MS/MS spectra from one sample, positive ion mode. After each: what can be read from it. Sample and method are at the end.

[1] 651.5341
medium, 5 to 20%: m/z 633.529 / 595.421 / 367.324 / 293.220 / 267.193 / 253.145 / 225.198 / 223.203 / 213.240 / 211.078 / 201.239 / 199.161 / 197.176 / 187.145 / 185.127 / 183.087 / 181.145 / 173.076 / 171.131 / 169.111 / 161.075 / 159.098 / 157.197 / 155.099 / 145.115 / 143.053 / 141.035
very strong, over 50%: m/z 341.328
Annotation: The ion is C43H71O4+. A better scan would help confirm this. Much of the strong signal is not assigned to this ion. Elutes at 17.1 min.

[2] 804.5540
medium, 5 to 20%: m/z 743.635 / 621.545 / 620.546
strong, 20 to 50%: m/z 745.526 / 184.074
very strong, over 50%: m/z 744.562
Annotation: The ion is C46H79NO8P+. A better scan would help confirm this. Elutes at 17.0 min.

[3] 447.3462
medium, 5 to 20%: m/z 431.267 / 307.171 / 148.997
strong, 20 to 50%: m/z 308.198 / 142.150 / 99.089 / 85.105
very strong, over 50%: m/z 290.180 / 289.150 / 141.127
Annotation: Best ion formula, uncertain: C28H47O4+. A better scan would help confirm this. Much of the strong signal is not assigned to this ion. Elutes at 16.1 min.

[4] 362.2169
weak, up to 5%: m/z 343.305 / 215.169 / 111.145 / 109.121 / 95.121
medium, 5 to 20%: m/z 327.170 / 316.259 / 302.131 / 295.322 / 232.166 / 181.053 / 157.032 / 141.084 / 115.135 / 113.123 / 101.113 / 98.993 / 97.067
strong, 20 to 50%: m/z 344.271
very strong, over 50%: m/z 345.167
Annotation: The ion is C17H32NO7+. A better scan would help confirm this. Much of the strong signal is not assigned to this ion. Elutes at 16.2 min.

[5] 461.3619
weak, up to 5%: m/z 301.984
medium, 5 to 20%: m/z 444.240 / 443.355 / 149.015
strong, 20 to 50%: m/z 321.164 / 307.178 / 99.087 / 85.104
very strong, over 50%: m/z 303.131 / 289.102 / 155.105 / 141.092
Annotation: Best ion formula, uncertain: C29H49O4+. Much of the strong signal is not assigned to this ion. Elutes at 16.5 min.

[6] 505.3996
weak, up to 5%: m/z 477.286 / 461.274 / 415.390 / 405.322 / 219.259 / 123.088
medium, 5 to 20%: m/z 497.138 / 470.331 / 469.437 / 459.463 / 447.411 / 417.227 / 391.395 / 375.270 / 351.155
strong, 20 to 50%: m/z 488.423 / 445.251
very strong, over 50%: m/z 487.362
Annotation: The ion is C30H53N2O4+. A better scan would help confirm this. Elutes at 16.3 min.

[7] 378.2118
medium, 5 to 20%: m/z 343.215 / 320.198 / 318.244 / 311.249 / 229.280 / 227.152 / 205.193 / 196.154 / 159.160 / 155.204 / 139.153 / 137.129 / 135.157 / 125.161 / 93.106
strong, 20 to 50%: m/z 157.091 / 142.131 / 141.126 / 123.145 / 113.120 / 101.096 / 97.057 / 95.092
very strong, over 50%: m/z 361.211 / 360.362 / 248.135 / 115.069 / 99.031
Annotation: Low-mass fragments fit 159.160 C7H19N4+. Elutes at 17.4 min.

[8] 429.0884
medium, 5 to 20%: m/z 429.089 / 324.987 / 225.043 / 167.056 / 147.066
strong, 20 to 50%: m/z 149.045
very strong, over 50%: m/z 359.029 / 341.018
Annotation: Reads as siloxane background ion. Estimated probability 0.95. Elutes at 16.6 min.

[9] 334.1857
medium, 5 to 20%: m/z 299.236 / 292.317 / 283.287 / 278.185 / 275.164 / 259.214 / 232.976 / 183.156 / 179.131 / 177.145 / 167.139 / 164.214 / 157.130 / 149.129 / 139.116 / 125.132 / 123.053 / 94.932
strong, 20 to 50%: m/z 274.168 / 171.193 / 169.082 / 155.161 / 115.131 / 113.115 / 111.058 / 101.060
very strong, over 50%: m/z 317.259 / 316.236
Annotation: Low-mass fragments fit 149.129 C6H17N2O2+, 125.132 C9H17+, 101.060 C5H9O2+. Elutes at 16.4 min.

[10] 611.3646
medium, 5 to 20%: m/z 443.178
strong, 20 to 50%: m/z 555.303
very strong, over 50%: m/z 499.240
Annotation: Precursor loses C4H8 to 555.303. Main product ions: 555.303 C36H44O3P+, 499.240 C32H36O3P+, 443.178 C28H28O3P+. Best ion formula, uncertain: C40H52O3P+. Estimated probability 0.66. Elutes at 16.9 min.
Chance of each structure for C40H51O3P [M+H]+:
- CC(C)(C)c1ccc(OP(Oc2ccc(-c3ccccc3)cc2)Oc2ccc(C(C)(C)C)cc2C(C)(C)C)c(C(C)(C)C)c1 (in silico): 10%
- other: 90%

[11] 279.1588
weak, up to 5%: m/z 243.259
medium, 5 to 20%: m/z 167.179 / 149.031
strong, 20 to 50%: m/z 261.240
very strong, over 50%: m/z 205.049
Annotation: The ion is C16H23O4+. A better scan would help confirm this. Much of the strong signal is not assigned to this ion. Elutes at 17.3 min.

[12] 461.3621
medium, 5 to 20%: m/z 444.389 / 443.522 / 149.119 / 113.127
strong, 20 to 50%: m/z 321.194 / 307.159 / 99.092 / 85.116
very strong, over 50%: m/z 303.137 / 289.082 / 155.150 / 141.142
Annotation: Best ion formula, uncertain: C29H49O4+. A better scan would help confirm this. Much of the strong signal is not assigned to this ion. Elutes at 17.0 min.

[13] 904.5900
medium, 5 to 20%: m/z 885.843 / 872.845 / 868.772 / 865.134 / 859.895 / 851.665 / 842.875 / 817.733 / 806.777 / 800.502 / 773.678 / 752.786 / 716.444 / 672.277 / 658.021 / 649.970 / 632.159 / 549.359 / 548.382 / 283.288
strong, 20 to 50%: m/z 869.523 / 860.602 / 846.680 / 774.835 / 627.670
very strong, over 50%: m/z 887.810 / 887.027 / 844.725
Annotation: Precursor loses CO2 to 860.602. Best ion formula, uncertain: C47H87NO13P+. Much of the strong signal is not assigned to this ion. Elutes at 17.2 min.

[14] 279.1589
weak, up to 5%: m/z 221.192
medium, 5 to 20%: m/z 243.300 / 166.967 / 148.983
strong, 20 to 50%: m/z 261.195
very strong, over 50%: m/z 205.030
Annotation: The ion is C16H23O4+. A better scan would help confirm this. Much of the strong signal is not assigned to this ion. Elutes at 16.4 min.

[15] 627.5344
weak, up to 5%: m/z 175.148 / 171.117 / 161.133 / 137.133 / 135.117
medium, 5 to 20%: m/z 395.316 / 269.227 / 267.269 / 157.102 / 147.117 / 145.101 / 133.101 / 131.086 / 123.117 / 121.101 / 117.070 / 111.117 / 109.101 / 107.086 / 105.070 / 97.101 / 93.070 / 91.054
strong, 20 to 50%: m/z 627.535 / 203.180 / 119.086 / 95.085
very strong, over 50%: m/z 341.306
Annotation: Fragment formulas: 341.306 C21H41O3+, 95.085 C7H11+. Best ion formula, uncertain: C41H71O4+. Elutes at 17.3 min.

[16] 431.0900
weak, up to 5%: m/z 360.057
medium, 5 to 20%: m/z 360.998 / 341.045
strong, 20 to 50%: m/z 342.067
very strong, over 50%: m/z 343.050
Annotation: Tentative formulas, best first: C20H19N2O7S+, score 0.55. If right, neutral C20H18N2O7S, [M+H]+. Elutes at 16.7 min.

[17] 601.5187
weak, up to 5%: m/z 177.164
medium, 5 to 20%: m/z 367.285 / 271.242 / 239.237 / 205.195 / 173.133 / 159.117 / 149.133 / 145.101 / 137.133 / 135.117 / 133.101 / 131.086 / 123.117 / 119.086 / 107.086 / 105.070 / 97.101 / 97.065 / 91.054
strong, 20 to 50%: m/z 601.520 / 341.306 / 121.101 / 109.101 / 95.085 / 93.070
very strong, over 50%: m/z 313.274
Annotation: Fragments: 341.306 C21H41O3+, 313.274 C19H37O3+, 121.101 C9H13+, 109.101 C8H13+, 95.085 C7H11+, 93.070 C7H9+. Best ion formula, uncertain: C39H69O4+. Elutes at 16.7 min.

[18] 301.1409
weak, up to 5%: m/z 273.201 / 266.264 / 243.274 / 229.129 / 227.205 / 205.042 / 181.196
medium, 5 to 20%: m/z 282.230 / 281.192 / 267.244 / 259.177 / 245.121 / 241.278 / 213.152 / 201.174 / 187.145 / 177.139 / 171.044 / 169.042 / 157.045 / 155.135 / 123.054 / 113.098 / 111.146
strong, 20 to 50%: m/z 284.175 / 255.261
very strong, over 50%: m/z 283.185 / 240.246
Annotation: The ion is C16H22NaO4+. This ion alone may not settle the call. Much of the strong signal is not assigned to this ion. Elutes at 17.1 min.

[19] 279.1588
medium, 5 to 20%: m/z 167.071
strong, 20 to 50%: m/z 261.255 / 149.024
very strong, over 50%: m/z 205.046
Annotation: Fragment formulas: 167.071 C9H11O3+, 149.024 C8H5O3+. Best ion formula, uncertain: C16H23O4+. Much of the strong signal is not assigned to this ion. Elutes at 16.9 min.

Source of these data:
Species: Homo sapiens
Instrument: LTQ Orbitrap Velos
Study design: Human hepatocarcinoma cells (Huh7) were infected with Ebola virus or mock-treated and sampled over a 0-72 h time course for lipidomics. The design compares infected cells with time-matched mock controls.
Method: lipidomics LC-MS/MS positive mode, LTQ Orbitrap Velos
Time: 8 h
Treatment: mock infection (no virus)
Extract: chloroform/methanol lipid phase (MPLEx)
Material: hepatocarcinoma cell line cells
Dataset: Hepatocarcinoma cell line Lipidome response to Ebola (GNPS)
